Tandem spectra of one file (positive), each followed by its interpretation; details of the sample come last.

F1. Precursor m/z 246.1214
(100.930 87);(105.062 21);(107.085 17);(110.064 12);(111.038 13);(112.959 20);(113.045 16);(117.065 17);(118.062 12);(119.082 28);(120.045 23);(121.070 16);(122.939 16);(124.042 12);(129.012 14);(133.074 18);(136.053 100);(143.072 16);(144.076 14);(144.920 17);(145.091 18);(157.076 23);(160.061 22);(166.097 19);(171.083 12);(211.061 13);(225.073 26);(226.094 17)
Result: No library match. Formula: undetermined. By mass alone: 166.097 C8H12N3O+, 157.076 C10H9N2+, 144.076 C5H10N3O2+. Retention 1027 s.

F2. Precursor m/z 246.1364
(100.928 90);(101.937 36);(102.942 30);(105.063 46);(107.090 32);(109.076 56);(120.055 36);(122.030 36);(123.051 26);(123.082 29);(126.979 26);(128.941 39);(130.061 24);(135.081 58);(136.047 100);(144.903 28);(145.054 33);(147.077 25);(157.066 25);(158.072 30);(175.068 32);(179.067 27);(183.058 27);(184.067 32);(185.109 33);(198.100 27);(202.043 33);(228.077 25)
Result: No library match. Formula: undetermined. By mass alone: 109.076 C6H9N2+. Retention 1038 s.

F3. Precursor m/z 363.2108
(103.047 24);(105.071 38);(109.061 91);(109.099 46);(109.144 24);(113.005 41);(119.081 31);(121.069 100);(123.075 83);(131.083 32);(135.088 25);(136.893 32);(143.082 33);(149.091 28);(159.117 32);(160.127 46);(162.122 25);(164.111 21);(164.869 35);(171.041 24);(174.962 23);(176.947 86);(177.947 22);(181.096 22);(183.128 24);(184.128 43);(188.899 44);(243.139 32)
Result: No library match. Formula: undetermined. By mass alone: 159.117 C12H15+, 119.081 C4H11N2O2+. Retention 1069 s.

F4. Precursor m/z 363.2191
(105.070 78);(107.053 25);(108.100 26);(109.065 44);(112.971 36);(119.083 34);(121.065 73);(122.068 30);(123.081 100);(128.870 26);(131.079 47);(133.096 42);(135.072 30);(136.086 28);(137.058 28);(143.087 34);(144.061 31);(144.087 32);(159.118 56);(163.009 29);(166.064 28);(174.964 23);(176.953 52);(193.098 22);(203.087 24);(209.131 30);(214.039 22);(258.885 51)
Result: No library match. Formula: undetermined. By mass alone: 121.065 C8H9O+, 109.065 C7H9O+, 105.070 C8H9+. Retention 1072 s.

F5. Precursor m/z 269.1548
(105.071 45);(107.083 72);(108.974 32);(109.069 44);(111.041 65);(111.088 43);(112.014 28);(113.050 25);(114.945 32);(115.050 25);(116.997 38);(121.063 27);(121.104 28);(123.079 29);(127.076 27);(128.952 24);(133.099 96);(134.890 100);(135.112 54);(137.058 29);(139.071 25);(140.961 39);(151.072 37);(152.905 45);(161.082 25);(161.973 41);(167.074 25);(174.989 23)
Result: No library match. Formula: undetermined. Retention 1079 s.

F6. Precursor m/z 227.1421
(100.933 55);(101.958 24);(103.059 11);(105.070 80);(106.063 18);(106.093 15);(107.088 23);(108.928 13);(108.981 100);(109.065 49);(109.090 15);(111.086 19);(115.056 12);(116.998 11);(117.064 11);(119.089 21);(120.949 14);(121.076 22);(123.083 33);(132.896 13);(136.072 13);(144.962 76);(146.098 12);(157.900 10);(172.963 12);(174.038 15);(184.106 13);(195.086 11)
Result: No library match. Formula: undetermined. By mass alone: 109.065 C7H9O+, 105.070 C8H9+. Retention 1086 s.

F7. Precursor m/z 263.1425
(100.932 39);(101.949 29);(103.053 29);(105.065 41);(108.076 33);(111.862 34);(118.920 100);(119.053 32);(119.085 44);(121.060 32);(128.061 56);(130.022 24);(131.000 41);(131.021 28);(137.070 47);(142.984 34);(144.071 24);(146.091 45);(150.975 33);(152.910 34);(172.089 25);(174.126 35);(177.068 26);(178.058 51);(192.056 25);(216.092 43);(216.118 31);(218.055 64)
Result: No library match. Formula: undetermined. By mass alone: 119.085 C9H11+. Retention 1096 s.

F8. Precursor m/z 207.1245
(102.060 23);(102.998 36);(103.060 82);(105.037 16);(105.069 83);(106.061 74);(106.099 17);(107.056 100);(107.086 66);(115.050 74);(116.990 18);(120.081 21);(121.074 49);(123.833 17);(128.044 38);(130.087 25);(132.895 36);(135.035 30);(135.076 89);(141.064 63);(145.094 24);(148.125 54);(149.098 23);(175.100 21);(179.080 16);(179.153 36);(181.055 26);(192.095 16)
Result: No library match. Formula: undetermined. By mass alone: 120.081 C8H10N+. Retention 1101 s.

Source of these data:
Listed for the study as a whole: rat, mouse
Mass spectrometer: 6530 QTOF/MS
Preparation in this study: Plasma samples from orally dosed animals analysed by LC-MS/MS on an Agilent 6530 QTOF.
Material: plasma
Data set: sildenafil oral dosing in vivo data at rat, mouse
